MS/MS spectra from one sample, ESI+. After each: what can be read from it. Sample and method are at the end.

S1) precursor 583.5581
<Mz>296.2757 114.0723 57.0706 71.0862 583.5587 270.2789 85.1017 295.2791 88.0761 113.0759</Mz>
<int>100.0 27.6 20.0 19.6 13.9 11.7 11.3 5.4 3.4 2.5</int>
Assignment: Fragments with one fitting formula: 85.1017 C6H13+, 71.0862 C5H11+. It comes off at 7.4 min.

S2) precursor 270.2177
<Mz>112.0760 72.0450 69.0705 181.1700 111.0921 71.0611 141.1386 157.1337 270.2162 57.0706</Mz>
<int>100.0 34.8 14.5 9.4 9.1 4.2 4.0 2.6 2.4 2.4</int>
<ion>"C6H10NO+ (C8H18N2O lost)" "C3H6NO+ (C11H22N2O lost)" "C5H9+" "C11H21N2+ (C3H7NO2 lost)" "C6H11N2+ (C8H17NO2 lost)" "C3H7N2+ (C11H21NO2 lost)" "C8H17N2+ (C6H11NO2 lost)" "" "C14H28N3O2+ (precursor)" ""</ion>
Assignment: Best ion formula, uncertain: C14H28N3O2+. Estimated probability 0.63. It comes off at 7.5 min.

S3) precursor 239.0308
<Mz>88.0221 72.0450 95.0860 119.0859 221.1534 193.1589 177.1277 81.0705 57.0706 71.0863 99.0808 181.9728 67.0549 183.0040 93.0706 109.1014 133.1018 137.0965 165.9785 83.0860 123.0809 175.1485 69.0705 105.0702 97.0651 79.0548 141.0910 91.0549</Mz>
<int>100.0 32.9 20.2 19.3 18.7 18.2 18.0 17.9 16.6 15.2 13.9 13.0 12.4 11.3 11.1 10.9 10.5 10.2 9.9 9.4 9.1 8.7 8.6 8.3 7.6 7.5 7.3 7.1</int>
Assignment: Candidate ion formulas, none certain: C10H11N2OS2+, score 0.68. Top candidate: [M+H]+ of C10H10N2OS2. Assuming C10H11N2OS2+: fragments: 183.0040 C7H7N2S2+, 181.9728 C7H4NOS2+, 165.9785 C7H4NS2+, 119.0859 C9H11+, 105.0702 C8H9+, 97.0651 C6H9O+, 93.0706 C7H9+, 91.0549 C7H7+, 88.0221 C3H6NS+, 81.0705 C6H9+, 79.0548 C6H7+, 72.0450 C3H6NO+, 67.0549 C5H7+. It comes off at 7.5 min.

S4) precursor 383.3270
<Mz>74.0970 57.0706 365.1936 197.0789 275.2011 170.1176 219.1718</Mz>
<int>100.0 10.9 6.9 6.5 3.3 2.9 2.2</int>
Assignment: Candidate ion formulas, none certain: C22H43N2O3+, score 0.56. Top candidate: [M+H]+ of C22H42N2O3. Assuming C22H43N2O3+: assigned ions: 74.0970 C4H12N+, 57.0706 C4H9+. It comes off at 7.5 min.

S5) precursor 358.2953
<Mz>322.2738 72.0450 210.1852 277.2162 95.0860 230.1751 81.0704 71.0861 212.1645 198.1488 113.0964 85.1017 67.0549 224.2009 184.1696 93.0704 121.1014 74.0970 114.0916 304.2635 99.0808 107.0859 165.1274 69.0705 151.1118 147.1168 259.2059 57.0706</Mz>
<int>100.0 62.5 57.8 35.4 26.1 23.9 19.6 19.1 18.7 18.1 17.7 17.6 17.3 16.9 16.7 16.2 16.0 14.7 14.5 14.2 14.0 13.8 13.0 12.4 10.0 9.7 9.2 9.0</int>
<ion>"" "C3H6NO+" "C13H24NO+ (C7H16O3 lost)" "C18H29O2+ (C2H11NO2 lost)" "C7H11+" "C12H24NO3+ (C8H16O lost)" "C6H9+" "C5H11+" "C12H22NO2+ (C8H18O2 lost)" "C11H20NO2+ (C9H20O2 lost)" "C7H13O+" "C6H13+" "C5H7+" "C14H26NO+ (C6H14O3 lost)" "C11H22NO+ (C9H18O3 lost)" "C7H9+" "C9H13+" "C4H12N+" "C6H12NO+" "C20H34NO+ (3 H2O lost)" "C6H11O+" "C8H11+" "C11H17O+ (C9H23NO3 lost)" "C5H9+" "C10H15O+" "C11H15+" "C18H27O+ (C2H13NO3 lost)" "C4H9+"</ion>
Assignment: Composition C20H40NO4+; not identified further. Estimated probability 0.92. It comes off at 7.5 min.

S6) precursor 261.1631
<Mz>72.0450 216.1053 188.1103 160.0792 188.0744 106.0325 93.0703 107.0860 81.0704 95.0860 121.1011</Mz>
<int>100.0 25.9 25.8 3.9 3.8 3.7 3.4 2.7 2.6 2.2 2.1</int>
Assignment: Mass differences fit C2H7N to 216.1053. Candidate ion formulas, none certain: C12H25N2O2S+, score 0.63. Top candidate: [M+H]+ of C12H24N2O2S. Assuming C12H25N2O2S+: main product ions: 216.1053 C10H18NO2S+, 188.1103 C9H18NOS+, 72.0450 C3H6NO+. It comes off at 7.5 min.

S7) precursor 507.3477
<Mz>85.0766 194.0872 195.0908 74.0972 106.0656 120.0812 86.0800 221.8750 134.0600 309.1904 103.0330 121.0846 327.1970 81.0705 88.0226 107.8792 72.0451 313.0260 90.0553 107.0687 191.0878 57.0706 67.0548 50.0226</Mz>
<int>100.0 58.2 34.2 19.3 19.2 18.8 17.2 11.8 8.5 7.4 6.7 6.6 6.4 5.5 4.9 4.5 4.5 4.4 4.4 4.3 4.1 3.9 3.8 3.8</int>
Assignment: Fragments with one fitting formula: 134.0600 C8H8NO+, 120.0812 C8H10N+, 106.0656 C7H8N+, 85.0766 C4H9N2+, 81.0705 C6H9+. Often a marker: 120.0812 (phenylalanine immonium); isomers are possible. It comes off at 7.5 min.

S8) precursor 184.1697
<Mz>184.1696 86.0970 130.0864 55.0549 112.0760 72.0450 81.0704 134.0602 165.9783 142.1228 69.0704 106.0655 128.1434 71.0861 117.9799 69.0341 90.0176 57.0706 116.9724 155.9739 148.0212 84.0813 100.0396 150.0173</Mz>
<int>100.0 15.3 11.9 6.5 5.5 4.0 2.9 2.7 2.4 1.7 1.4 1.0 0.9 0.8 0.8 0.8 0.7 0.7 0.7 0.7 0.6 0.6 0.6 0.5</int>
<ion>"C11H22NO+ (precursor)" "C5H12N+ (C6H10O lost)" "" "C4H7+ (C7H15NO lost)" "C6H10NO+ (C5H12 lost)" "C3H6NO+ (C8H16 lost)" "C6H9+ (C5H13NO lost)" "" "" "C8H16NO+ (C3H6 lost)" "C5H9+ (C6H13NO lost)" "" "C8H18N+ (C3H4O lost)" "C5H11+ (C6H11NO lost)" "" "C4H5O+ (C7H17N lost)" "" "C4H9+ (C7H13NO lost)" "" "" "" "" "" ""</ion>
Assignment: Ion C11H22NO+, likely [M+H]+ of C11H21NO; structure open. Estimated probability 0.85. It comes off at 7.6 min.

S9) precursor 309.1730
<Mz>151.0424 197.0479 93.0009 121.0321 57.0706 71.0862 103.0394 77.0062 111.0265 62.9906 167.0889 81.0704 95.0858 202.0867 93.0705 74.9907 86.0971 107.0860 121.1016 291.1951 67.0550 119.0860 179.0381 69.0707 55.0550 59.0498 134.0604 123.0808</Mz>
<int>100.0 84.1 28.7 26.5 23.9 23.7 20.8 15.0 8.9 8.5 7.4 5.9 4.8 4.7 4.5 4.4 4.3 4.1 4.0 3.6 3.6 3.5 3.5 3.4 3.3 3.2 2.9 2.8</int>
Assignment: Candidate ion formulas, none certain: C14H29O5S+, score 0.84; C17H26ClN2O+, score 0.14. Top candidate: [M+H]+ of C14H28O5S. Assuming C14H29O5S+: main product ions: 197.0479 C6H13O5S+, 167.0889 C10H15S+, 151.0424 C5H11O3S+, 121.1016 C9H13+, 121.0321 C4H9O2S+, 111.0265 C6H7S+, 107.0860 C8H11+, 103.0394 C4H7O3+, 95.0858 C7H11+, 93.0705 C7H9+, 93.0009 C2H5O2S+, 81.0704 C6H9+, 77.0062 C2H5OS+, 74.9907 C2H3OS+, 71.0862 C5H11+, 62.9906 CH3OS+, 57.0706 C4H9+. It comes off at 7.6 min.

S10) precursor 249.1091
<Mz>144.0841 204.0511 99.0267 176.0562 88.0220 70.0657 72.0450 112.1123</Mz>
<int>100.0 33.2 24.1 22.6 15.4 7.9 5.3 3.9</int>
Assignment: Mass differences fit C2H7N to 204.0511. Fragments with one fitting formula: 72.0450 C3H6NO+, 70.0657 C4H8N+. It comes off at 7.6 min.

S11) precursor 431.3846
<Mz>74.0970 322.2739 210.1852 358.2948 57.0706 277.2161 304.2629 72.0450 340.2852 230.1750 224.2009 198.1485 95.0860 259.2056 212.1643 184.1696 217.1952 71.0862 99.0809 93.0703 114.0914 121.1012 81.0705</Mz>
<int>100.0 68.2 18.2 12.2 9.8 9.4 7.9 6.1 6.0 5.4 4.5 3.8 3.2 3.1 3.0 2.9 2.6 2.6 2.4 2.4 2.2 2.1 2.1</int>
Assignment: Fragments with one fitting formula: 74.0970 C4H12N+, 72.0450 C3H6NO+. It comes off at 7.6 min.

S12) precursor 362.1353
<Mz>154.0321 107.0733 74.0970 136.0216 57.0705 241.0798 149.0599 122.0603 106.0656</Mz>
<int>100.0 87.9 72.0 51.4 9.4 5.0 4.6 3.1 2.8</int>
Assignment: Candidate ion formulas, none certain: C18H24N3OS2+, score 0.58. Top candidate: [M+H]+ of C18H23N3OS2. Assuming C18H24N3OS2+: fragments: 241.0798 C14H13N2S+, 154.0321 C7H8NOS+, 136.0216 C7H6NS+, 74.0970 C4H12N+, 57.0705 C4H9+. It comes off at 7.6 min.

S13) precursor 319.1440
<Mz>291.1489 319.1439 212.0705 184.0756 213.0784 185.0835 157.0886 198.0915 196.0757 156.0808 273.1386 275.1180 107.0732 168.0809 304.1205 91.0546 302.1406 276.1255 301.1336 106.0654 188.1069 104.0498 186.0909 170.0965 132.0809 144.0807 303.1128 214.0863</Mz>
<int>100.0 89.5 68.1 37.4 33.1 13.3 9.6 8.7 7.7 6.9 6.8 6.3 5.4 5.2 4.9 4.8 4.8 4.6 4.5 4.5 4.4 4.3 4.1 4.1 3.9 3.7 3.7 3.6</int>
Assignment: Mass differences fit CO to 291.1489. Fragments with one fitting formula: 156.0808 C11H10N+. It comes off at 7.6 min.

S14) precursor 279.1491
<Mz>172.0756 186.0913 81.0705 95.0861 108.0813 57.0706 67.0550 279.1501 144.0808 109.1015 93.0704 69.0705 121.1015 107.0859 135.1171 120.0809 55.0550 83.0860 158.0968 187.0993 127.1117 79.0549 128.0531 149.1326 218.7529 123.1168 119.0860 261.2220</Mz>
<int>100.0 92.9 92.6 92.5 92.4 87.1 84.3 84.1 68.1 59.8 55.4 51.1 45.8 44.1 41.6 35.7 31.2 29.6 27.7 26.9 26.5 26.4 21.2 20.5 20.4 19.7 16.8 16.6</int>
<ion>"C11H10NO+ (C7H9N lost)" "C12H12NO+ (C6H7N lost)" "C6H9+ (C12H10N2O lost)" "C7H11+ (C11H8N2O lost)" "C7H10N+ (C11H9NO lost)" "C4H9+" "C5H7+" "C18H19N2O+ (precursor)" "C10H10N+ (C8H9NO lost)" "C8H13+ (C10H6N2O lost)" "C7H9+ (C11H10N2O lost)" "C5H9+" "C9H13+ (C9H6N2O lost)" "C8H11+ (C10H8N2O lost)" "C10H15+ (C8H4N2O lost)" "C8H10N+ (C10H9NO lost)" "C4H7+" "C6H11+ (C12H8N2O lost)" "C11H12N+ (C7H7NO lost)" "C12H13NO+•" "" "C6H7+" "" "" "" "" "C9H11+ (C9H8N2O lost)" ""</ion>
Assignment: Ion C18H19N2O+, likely [M+H]+ of C18H18N2O; structure open. Estimated probability 0.84. It comes off at 7.7 min.

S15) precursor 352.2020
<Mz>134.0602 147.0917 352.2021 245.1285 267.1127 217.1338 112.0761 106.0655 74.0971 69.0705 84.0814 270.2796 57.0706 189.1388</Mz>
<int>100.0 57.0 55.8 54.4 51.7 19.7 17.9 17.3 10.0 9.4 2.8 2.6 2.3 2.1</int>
<ion>"C8H8NO+" "C9H11N2+" "C21H26N3O2+ (precursor)" "C14H17N2O2+ (C7H9N lost)" "C16H15N2O2+ (C5H11N lost)" "C13H17N2O+ (C8H9NO lost)" "C6H10NO+" "C7H8N+" "C4H12N+" "C5H9+" "" "" "" ""</ion>
Assignment: Ion C21H26N3O2+, likely [M+H]+ of C21H25N3O2; structure open. Estimated probability 0.85. It comes off at 7.7 min.

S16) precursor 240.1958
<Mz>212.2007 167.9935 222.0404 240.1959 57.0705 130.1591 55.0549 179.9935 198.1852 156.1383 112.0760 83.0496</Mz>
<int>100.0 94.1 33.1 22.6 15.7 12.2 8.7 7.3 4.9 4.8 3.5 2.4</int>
<ion>"C13H26NO+ (CO lost)" "" "" "C14H26NO2+ (precursor)" "C4H9+ (C10H17NO2 lost)" "C8H20N+ (C6H6O2 lost)" "C4H7+ (C10H19NO2 lost)" "" "C12H24NO+ (C2H2O lost)" "C9H18NO+ (C5H8O lost)" "" ""</ion>
Assignment: Best ion formula, uncertain: C14H26NO2+. Estimated probability 0.63. It comes off at 7.7 min.

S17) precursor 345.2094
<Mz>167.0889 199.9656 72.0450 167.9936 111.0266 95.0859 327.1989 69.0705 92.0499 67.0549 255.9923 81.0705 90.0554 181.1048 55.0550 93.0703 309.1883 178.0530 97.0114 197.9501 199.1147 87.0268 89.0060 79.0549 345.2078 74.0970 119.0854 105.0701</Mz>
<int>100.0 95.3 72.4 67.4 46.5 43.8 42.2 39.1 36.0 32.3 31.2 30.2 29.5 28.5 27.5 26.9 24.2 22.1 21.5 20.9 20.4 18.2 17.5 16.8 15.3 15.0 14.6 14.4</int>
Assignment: Mass differences fit H2O to 327.1989, 2 H2O to 309.1883. Fragments with one fitting formula: 105.0701 C8H9+, 95.0859 C7H11+, 93.0703 C7H9+, 92.0499 C6H6N+, 90.0554 C3H8NO2+, 81.0705 C6H9+, 79.0549 C6H7+, 74.0970 C4H12N+, 72.0450 C3H6NO+, 69.0705 C5H9+, 67.0549 C5H7+. It comes off at 7.8 min.

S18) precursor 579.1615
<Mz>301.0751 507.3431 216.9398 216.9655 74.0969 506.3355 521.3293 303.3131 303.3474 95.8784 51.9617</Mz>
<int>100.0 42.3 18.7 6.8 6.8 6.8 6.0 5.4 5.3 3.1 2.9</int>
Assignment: Best ion formula, uncertain: C36H30NaO2P2+. A better scan would help confirm this. It comes off at 7.8 min.

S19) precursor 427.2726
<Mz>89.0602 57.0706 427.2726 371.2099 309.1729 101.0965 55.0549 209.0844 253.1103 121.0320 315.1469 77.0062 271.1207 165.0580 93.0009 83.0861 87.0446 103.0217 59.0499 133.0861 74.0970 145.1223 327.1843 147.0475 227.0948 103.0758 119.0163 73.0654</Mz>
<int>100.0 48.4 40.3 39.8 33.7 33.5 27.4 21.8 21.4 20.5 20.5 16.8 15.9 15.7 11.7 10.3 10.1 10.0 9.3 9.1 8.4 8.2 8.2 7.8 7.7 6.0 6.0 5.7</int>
<ion>"C4H9O2+" "C4H9+" "C20H43O7S+ (precursor)" "C16H35O7S+ (C4H8 lost)" "" "C6H13O+" "C4H7+" "C8H17O4S+" "C10H21O5S+ (C10H22O2 lost)" "C4H9O2S+" "" "C2H5OS+" "" "C6H13O3S+" "C2H5O2S+" "C6H11+" "C4H7O2+" "C4H7OS+" "C3H7O+" "C6H13O3+" "" "C8H17O2+" "C14H31O6S+ (C6H12O lost)" "C6H11O2S+" "C8H19O5S+" "C5H11O2+" "C4H7O2S+" "C4H9O+"</ion>
Assignment: Ion C20H43O7S+, likely [M+H]+ of C20H42O7S; structure open. Estimated probability 0.80. It comes off at 7.8 min.
Candidates for C20H42O7S [M+H]+, with the chance of each: 11% CCCCOCCOCCOCCS(=O)CCOCCOCCOCCCC (in silico); 89% something else

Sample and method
Mass spectrometer: Q Exactive HF
Preparation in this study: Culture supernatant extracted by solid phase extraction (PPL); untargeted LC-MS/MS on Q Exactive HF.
This injection: material: culture supernatant; extract: solid phase extraction (PPL)
Dataset: Iron Oxidizing Bacteria Exo-Metabolomics
